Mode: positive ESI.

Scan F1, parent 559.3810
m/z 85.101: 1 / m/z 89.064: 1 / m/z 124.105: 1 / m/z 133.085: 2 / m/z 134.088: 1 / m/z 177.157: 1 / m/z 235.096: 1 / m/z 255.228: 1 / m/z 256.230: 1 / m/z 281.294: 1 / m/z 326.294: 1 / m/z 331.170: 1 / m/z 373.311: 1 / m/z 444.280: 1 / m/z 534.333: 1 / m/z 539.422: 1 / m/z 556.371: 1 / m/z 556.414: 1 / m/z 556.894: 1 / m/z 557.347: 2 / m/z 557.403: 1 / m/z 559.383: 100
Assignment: Ion formula probably C28H56NaO9+. This scan alone may not settle the call. Retention 6.8 min.

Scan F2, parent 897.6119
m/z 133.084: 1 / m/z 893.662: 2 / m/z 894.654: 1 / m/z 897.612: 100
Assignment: Ion formula probably C44H90NaO16+. This ion alone may not settle the call. Retention 7.0 min.

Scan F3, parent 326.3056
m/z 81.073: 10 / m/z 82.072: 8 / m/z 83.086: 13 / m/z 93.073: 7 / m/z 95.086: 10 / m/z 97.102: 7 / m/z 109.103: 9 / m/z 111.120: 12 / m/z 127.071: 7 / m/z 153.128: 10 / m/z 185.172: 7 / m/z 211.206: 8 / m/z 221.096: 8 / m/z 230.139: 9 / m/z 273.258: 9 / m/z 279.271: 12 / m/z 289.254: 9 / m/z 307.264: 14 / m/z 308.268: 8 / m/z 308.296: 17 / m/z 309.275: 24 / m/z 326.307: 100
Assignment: The ion is C20H40NO2+. Retention 6.8 min.

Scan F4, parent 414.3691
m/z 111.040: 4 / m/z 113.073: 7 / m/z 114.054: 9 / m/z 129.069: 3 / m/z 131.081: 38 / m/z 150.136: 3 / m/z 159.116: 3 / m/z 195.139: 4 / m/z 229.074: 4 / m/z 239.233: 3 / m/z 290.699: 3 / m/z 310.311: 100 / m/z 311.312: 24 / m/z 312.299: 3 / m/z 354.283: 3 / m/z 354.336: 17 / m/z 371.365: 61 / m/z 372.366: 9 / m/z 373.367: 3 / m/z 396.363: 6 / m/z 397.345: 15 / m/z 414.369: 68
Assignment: The ion is C23H48N3O3+. This scan alone may not settle the call. (p = 0.94). Retention 6.8 min.
Candidates for C23H47N3O3 [M+H]+, with the chance of each: N-[2-[carbamoyl(2-hydroxyethyl)amino]ethyl]octadecanamide, CCCCCCCCCCCCCCCCCC(=O)NCCN(CCO)C(N)=O (0.11); none of these (0.89)

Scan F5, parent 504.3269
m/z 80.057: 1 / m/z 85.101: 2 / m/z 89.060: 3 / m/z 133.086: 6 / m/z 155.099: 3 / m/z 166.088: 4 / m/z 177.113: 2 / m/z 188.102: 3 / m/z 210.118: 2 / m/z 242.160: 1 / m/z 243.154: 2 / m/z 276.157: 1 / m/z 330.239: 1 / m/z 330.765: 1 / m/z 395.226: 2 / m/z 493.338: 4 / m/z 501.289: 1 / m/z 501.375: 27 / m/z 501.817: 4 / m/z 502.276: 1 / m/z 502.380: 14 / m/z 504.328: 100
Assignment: By mass alone: 133.086 C6H13O3+, 89.060 C4H9O2+, 85.101 C6H13+. Retention 7.0 min.

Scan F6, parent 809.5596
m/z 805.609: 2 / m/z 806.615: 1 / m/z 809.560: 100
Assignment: Ion formula probably C40H82NaO14+. This ion alone may not settle the call. Retention 7.0 min.

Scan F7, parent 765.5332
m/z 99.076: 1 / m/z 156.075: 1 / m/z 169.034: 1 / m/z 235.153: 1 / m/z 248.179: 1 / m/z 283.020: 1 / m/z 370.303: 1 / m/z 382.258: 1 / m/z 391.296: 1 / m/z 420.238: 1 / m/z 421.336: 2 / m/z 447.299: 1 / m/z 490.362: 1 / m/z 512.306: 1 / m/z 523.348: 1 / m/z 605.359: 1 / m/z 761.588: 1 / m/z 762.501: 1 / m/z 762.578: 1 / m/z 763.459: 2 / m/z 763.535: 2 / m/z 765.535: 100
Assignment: Ion formula probably C38H78NaO13+. This ion alone may not settle the call. Retention 6.9 min.

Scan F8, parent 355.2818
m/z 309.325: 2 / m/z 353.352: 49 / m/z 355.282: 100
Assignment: The ion is C19H40NaO4+. This ion alone may not settle the call. Retention 6.7 min.

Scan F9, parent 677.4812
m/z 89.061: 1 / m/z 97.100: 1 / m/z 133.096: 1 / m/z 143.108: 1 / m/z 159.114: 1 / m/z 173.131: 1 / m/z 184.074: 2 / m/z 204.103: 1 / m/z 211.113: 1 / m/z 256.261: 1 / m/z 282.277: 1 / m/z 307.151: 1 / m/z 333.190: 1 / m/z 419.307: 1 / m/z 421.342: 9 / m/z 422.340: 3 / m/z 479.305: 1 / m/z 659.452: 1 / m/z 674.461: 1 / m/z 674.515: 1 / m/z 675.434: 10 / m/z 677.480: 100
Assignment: Ion formula probably C34H70NaO11+. This ion alone may not settle the call. Retention 6.9 min.

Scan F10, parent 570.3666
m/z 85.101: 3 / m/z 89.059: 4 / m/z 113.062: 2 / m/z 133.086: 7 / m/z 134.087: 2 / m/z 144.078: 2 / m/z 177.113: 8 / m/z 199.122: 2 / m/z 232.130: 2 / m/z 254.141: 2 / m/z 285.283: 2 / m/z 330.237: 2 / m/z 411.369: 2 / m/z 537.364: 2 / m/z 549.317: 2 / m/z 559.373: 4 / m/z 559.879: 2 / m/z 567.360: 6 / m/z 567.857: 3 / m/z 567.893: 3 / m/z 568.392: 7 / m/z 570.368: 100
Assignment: By mass alone: 133.086 C6H13O3+, 89.059 C4H9O2+, 85.101 C6H13+. Retention 6.9 min.

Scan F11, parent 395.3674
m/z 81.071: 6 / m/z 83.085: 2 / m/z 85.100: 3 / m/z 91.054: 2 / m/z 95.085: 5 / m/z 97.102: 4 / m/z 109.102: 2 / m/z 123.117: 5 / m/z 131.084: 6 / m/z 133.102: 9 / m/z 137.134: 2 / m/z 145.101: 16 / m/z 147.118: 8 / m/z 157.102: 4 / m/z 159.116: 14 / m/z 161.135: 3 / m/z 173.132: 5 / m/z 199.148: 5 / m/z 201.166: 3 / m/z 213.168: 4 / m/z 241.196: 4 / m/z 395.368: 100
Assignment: Ion formula probably C29H47+. Likely class: Steroids and steroid derivatives. (p = 0.88). Retention 6.9 min.
Candidates, with the chance of each: Ikshusterol, CCC(CCC(C)C1CCC2C3C(O)C=C4CC(O)CCC4(C)C3CCC12C)C(C)C as [M+H-2H2O]+ (0.19); Stigmast-4-ene-3,6-diol, CCC(CCC(C)C1CCC2C3CC(O)C4=CC(O)CCC4(C)C3CCC12C)C(C)C as [M+H-2H2O]+ (0.04); CCC(CCC(C)C1CCC2C3C=CC4=CC=CCC4(C)C3CCC12C)C(C)C as [M+H]+ (0.04); none of these (0.73)

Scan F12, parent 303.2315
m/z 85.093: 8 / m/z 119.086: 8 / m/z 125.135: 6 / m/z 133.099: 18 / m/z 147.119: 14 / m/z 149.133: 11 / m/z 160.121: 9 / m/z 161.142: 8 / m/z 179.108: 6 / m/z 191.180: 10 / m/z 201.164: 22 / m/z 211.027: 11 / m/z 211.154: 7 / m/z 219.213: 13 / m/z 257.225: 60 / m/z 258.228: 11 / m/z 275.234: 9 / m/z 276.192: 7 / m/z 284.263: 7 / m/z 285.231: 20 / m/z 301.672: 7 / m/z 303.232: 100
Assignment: The ion is C20H31O2+. Retention 6.8 min.

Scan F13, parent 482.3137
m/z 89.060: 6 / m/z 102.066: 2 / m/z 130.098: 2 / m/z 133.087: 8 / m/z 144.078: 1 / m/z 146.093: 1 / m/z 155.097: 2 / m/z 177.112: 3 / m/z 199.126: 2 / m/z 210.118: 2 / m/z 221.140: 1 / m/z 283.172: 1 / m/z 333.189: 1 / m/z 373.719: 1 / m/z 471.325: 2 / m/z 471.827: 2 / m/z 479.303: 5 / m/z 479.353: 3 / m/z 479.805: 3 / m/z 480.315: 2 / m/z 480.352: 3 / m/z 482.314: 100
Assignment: By mass alone: 133.087 C6H13O3+, 102.066 C3H8N3O+, 89.060 C4H9O2+. Retention 6.9 min.

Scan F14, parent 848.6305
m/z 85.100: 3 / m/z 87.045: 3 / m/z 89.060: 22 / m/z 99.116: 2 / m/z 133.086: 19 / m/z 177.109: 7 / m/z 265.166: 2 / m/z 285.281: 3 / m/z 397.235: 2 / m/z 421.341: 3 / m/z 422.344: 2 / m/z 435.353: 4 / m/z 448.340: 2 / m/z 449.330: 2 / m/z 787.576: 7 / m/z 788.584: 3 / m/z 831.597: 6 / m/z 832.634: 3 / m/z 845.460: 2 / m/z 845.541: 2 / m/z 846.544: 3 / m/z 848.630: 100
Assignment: Ion formula probably C42H90NO15+. This scan alone may not settle the call. (p = 0.73). Retention 7.0 min.
Candidates for C42H86O15 [M+NH4]+, with the chance of each: CCCCCCCCCCCCCCOCCOCCOCCOCCOCCOCCOCCOCCOCCOCCOCCOCCOCCOCCO (0.24); none of these (0.76)

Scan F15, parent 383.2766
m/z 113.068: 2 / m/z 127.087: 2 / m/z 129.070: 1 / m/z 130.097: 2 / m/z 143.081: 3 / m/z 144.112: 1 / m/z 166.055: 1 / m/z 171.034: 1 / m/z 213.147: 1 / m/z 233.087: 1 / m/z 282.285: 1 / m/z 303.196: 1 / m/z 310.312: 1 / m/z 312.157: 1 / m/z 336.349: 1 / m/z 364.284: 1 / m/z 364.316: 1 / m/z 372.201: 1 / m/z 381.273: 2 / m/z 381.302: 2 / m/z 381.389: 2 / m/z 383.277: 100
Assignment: By mass alone: 129.070 C10H9+, 127.087 C6H11N2O+. Retention 6.8 min.

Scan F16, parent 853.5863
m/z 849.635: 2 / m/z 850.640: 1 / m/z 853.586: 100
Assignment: Ion formula probably C42H86NaO15+. This ion alone may not settle the call. Retention 7.0 min.

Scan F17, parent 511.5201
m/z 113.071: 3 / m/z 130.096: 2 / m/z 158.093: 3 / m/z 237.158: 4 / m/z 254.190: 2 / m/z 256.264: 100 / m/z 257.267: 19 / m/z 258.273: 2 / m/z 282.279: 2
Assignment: The ion at 256.264 would be the monomer if this is a proton-bound dimer. Tentative formulas, best first: C32H67N2O2+ (score 0.71, explains 54%). Top candidate: [M+H]+ of C32H66N2O2. Retention 6.9 min.

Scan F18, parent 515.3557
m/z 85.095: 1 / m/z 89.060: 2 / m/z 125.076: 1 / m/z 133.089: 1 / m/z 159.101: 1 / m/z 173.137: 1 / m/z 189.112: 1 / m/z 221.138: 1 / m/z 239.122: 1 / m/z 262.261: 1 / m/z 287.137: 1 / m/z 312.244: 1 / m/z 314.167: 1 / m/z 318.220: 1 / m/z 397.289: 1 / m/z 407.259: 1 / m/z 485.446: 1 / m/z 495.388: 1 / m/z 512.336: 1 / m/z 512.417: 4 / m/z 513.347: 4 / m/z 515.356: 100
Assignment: Ion formula probably C26H52NaO8+. This scan alone may not settle the call. Retention 6.8 min.

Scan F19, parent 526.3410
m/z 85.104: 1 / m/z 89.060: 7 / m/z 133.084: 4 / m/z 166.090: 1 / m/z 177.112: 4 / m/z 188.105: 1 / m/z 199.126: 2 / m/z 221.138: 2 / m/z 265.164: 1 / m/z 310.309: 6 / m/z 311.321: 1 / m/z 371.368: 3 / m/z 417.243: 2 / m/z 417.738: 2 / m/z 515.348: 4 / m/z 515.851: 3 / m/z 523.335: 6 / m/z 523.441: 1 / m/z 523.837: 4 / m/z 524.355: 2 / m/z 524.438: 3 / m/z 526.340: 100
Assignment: By mass alone: 89.060 C4H9O2+. Retention 6.9 min.

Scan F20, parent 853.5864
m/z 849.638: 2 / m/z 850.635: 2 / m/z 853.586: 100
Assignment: Ion formula probably C42H86NaO15+. This ion alone may not settle the call. Retention 7.0 min.

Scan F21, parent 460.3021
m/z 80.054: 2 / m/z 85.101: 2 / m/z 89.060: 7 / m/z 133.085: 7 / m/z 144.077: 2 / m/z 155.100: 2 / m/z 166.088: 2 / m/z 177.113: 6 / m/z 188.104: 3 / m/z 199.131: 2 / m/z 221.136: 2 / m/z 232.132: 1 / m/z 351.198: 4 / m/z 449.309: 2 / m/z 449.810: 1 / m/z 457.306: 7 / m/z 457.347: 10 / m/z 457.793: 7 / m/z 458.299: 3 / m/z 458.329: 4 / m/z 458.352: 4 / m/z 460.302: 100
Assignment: By mass alone: 89.060 C4H9O2+, 85.101 C6H13+. Retention 7.0 min.

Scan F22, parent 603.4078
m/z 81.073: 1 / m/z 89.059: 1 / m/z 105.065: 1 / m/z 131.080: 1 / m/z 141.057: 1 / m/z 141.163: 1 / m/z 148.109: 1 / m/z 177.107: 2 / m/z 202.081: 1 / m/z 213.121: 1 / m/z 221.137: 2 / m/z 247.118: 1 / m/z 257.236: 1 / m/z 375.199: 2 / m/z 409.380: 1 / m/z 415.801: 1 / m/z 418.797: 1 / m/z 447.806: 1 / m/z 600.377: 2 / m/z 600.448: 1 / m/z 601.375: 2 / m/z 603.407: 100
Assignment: The ion is C30H60NaO10+. This ion alone may not settle the call. Retention 6.8 min.
